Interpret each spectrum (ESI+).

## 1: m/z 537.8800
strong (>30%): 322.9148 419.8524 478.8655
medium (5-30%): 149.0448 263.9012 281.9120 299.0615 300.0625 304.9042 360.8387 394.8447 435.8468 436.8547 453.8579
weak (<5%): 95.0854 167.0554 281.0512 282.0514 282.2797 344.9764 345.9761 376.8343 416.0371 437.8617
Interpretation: Reads as inorganic or metal-containing ion. Confidence 0.80. Retention time: 80.7 min.

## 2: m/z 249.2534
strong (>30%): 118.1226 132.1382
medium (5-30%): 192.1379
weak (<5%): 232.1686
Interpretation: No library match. No confident formula. Low-mass fragments fit 132.1382 C7H18NO+, 118.1226 C6H16NO+. Retention time: 80.8 min.

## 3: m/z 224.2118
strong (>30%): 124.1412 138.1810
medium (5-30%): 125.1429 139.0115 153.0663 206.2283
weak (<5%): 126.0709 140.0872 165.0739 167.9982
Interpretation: The ion is C13H26N3+. A better scan would help confirm this. Some main peaks are unassigned, so the spectrum may be mixed. Retention time: 80.8 min.

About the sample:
Species: Homo sapiens
MS platform: LTQ Orbitrap Velos
Study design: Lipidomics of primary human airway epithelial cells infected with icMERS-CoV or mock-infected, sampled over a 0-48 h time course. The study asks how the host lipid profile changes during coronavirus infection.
Material: primary human airway epithelial cells
Time: 0 h
Method: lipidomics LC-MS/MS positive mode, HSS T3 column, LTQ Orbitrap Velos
Treatment: icMERS-CoV infection
Data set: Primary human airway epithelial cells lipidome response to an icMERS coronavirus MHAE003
